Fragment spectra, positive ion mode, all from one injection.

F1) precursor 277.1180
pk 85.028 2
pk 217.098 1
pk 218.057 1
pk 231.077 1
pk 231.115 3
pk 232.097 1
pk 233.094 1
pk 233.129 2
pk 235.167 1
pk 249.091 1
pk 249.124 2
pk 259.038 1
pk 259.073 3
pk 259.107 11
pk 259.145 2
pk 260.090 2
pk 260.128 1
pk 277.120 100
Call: Likely calcium adduct ion: CaC11H22N2O2Na+. Estimated probability 0.65. RT 1.9 min.

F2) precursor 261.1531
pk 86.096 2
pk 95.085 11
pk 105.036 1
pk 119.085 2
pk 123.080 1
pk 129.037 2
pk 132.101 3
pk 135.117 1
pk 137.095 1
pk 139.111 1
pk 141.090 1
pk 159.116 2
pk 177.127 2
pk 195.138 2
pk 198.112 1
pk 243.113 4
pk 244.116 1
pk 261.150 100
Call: Small ions: 141.090 C8H13O2+, 139.111 C9H15O+, 132.101 C6H14NO2+, 95.085 C7H11+. No confident formula. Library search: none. RT 2.4 min.

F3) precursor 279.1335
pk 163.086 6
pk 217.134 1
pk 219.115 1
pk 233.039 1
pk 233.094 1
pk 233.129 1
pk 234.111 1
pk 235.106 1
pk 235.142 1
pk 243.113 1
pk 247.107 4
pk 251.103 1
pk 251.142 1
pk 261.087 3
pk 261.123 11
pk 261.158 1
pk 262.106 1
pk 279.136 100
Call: Mass differences fit NH3 to 262.106, H2O to 261.123, CH4O to 247.107. Tentative formulas, best first: C14H19N2O4+ 0.95. If right, neutral C14H18N2O4, [M+H]+. If C14H19N2O4+: assigned ions: 262.106 C14H16NO4+, 261.123 C14H17N2O3+, 247.107 C13H15N2O3+, 243.113 C14H15N2O2+, 235.106 C12H15N2O3+, 234.111 C13H16NO3+, 163.086 C9H11N2O+. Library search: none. RT 2.6 min.

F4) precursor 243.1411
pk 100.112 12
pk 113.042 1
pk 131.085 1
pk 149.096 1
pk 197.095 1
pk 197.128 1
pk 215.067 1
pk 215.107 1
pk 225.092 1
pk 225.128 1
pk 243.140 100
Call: No confident formula. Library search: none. RT 2.3 min.

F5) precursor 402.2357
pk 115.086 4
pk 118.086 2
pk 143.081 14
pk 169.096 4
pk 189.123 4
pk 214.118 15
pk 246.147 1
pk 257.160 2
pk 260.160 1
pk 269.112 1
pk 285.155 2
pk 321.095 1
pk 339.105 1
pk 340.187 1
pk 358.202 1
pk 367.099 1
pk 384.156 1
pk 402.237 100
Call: Small ions: 169.096 C8H13N2O2+, 143.081 C6H11N2O2+, 118.086 C5H12NO2+, 115.086 C5H11N2O+. No confident formula. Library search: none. RT 2.1 min.

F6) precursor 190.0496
pk 162.054 31 "C9H8NO2+ (loss of CO)"
pk 162.089 1
pk 180.065 1
pk 190.050 100 "C10H8NO3+ (precursor)"
Call: Ion C10H8NO3+, likely [M+H]+ of C10H7NO3; structure open. Estimated probability 0.85. RT 2.6 min.
Possible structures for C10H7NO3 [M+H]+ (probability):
- Kynurenic acid, O=C(O)c1cc(=O)c2ccccc2[nH]1 (0.43)
- (8-hydroxyquinolin-2-yl) formate, O=COc1ccc2cccc(O)c2n1 (0.06)
- 8-hydroxy-2-quinolinecarboxylic acid, O=C(O)c1ccc2cccc(O)c2n1 (0.04)
- something else (0.47)

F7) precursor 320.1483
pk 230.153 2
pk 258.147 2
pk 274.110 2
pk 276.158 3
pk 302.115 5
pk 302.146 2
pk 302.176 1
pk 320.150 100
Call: The ion is C17H22NO5+. A better scan would help confirm this. RT 2.8 min.

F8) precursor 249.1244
pk 187.122 4 "C12H15N2+ (loss of CH2O3)"
pk 202.086 1 "C12H12NO2+ (loss of CH5NO)"
pk 203.068 1 "C12H11O3+ (loss of CH6N2)"
pk 203.082 1
pk 203.120 1
pk 204.101 1 "C12H14NO2+ (loss of CH3NO)"
pk 205.097 1
pk 205.134 1
pk 221.094 1
pk 221.130 1
pk 231.042 1
pk 231.080 2
pk 231.112 8 "C13H15N2O2+ (loss of H2O)"
pk 232.096 1 "C13H14NO3+ (loss of NH3)"
pk 232.133 1
pk 249.123 100 "C13H17N2O3+ (precursor)"
Call: The ion is C13H17N2O3+. A better scan would help confirm this. Estimated probability 0.91. RT 1.9 min.

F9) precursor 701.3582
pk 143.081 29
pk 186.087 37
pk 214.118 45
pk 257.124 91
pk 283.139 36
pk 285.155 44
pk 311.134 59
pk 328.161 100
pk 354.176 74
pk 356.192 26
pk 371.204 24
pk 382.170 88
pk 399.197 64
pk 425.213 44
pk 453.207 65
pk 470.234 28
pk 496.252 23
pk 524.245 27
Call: Small ions: 143.081 C6H11N2O2+. No confident formula. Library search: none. RT 2.0 min.

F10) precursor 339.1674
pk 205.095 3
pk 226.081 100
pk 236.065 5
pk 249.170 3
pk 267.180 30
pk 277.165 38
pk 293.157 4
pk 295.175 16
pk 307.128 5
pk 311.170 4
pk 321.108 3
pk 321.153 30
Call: Tentative formulas, best first: C15H23N4O5+ 0.09. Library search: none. RT 2.5 min.

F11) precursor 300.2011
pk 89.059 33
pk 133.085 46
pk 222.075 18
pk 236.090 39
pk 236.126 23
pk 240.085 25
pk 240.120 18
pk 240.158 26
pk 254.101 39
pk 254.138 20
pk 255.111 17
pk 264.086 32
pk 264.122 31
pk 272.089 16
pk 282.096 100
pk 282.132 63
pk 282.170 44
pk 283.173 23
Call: Ion formula probably C12H30NO7+. RT 2.8 min.

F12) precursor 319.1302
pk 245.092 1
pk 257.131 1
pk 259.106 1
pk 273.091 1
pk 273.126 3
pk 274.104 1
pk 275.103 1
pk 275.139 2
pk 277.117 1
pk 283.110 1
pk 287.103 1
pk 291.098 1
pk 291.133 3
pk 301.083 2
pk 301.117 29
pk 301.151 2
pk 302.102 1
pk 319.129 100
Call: Tentative formulas, best first: C19H20NaO3+ 0.10. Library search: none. RT 2.4 min.

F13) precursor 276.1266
pk 60.080 1
pk 83.060 3
pk 85.028 34 "C4H5O2+ (loss of C8H17NO2S)"
pk 115.021 12 "C5H7OS+ (loss of C7H15NO3)"
pk 144.101 2 "C7H14NO2+ (loss of C5H8O2S)"
pk 147.047 1
pk 217.052 17 "C9H13O4S+ (loss of C3H9N)"
pk 230.080 1
pk 230.132 2
pk 232.094 1
pk 232.130 1
pk 248.091 1
pk 248.129 1
pk 258.072 2
pk 258.113 1
pk 258.148 1
pk 259.108 1
pk 276.125 100 "C12H22NO4S+ (precursor)"
Call: Ion formula probably C12H22NO4S+. Estimated probability 0.88. RT 2.4 min.

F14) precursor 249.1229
pk 231.078 1
pk 231.112 100 "C13H15N2O2+ (loss of H2O)"
pk 232.096 2
pk 232.115 8
pk 249.123 86 "C13H17N2O3+ (precursor)"
Call: Ion C13H17N2O3+, likely [M+H]+ of C13H16N2O3; structure open. Estimated probability 0.85. RT 2.8 min.
Possible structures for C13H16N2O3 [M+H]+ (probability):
- COc1ccc(C(O)c2nccn2C)cc1OC (0.13)
- something else (0.87)

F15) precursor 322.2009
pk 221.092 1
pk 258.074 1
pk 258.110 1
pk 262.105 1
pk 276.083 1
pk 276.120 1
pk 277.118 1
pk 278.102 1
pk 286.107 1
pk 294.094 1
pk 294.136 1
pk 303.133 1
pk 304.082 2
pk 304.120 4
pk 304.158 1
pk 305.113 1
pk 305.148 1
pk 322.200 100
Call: Ion formula probably C18H28NO4+. A better scan would help confirm this. RT 2.3 min.

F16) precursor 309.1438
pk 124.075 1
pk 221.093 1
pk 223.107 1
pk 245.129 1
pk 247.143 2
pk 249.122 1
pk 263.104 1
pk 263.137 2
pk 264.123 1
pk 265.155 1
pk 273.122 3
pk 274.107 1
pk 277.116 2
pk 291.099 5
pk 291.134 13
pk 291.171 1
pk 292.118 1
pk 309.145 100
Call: Mass differences fit 2 H2O to 273.122, CH2O2 to 263.137. No confident formula. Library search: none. RT 2.6 min.

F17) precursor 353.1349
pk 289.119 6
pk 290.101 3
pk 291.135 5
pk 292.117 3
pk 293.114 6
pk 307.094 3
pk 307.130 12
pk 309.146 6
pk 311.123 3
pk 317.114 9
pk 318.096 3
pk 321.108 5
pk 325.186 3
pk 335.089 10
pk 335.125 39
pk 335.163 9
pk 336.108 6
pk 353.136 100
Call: Mass differences fit NH3 to 336.108, 2 H2O to 317.114, C2H4O2 to 293.114, CH2O2 + H2O to 289.119. Tentative formulas, best first: C19H22NaO5+ 0.16. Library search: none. RT 2.2 min.

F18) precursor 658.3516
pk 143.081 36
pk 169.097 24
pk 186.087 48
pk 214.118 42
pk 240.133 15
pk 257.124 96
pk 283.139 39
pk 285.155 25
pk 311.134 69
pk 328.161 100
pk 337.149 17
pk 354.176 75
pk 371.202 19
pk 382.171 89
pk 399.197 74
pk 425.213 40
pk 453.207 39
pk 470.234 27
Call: Small ions: 169.097 C8H13N2O2+, 143.081 C6H11N2O2+. No confident formula. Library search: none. RT 2.5 min.

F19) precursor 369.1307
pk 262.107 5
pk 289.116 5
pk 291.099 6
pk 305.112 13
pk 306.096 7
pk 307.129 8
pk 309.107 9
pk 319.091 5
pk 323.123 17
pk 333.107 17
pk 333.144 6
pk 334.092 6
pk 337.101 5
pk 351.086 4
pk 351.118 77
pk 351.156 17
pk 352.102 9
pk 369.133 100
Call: Mass differences fit H2O to 351.118, CH2O2 to 323.123. No confident formula. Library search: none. RT 2.0 min.

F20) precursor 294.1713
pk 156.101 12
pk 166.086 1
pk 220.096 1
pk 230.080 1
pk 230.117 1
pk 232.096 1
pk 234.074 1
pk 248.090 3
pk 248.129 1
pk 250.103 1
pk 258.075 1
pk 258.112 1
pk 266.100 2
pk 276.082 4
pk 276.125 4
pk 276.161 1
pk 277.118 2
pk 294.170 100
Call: Likely metal adduct ion. A better scan would help confirm this. Estimated probability 0.65. RT 2.1 min.

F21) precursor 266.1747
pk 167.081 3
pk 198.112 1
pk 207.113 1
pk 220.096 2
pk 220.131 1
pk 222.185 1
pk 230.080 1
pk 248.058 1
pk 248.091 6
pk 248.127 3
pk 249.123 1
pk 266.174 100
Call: The ion is C15H24NO3+. A better scan would help confirm this. RT 2.3 min.

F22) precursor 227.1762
pk 83.085 1
pk 100.111 65 "C6H14N+ (loss of C6H9NO2)"
pk 117.138 2
pk 139.085 1
pk 181.085 1
pk 181.100 1
pk 199.073 1
pk 199.110 2
pk 209.080 1
pk 209.096 1
pk 209.164 43 "C12H21N2O+ (loss of H2O)"
pk 210.112 1
pk 227.174 100 "C12H23N2O2+ (precursor)"
Call: Tentatively 1,8-diazacyclotetradecane-2,7-dione, O=C1CCCCC(=O)NCCCCCCN1 (C12H22N2O2, [M+H]+). Estimated probability 0.64. RT 2.8 min.
Possible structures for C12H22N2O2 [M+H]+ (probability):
- 1,8-diazacyclotetradecane-2,7-dione, O=C1CCCCC(=O)NCCCCCCN1 (0.64)
- something else (0.36)

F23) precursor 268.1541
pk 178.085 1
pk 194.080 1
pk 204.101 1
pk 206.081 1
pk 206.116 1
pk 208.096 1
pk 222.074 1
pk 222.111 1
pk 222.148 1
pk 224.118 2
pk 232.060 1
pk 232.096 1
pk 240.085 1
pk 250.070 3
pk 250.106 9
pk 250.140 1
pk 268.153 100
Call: Ion formula probably C14H22NO4+. A better scan would help confirm this. RT 1.9 min.

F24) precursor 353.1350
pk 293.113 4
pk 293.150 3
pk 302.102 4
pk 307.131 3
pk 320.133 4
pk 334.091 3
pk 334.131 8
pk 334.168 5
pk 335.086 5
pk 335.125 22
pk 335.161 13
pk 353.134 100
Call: Likely metal adduct ion. Estimated probability 0.52. RT 2.7 min.

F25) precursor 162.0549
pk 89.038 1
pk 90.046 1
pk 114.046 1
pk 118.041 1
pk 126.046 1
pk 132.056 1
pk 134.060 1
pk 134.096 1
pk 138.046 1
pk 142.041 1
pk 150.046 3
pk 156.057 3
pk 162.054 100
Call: The ion is C9H8NO2+. RT 2.3 min.

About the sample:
Source given for the study: environmental samples
Mass spectrometer: LTQ Orbitrap Elite
Method: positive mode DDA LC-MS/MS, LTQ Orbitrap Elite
Extract: PPL solid-phase extraction
Setting: coastal pier, diel sampling
Material: seawater dissolved organic matter
Project: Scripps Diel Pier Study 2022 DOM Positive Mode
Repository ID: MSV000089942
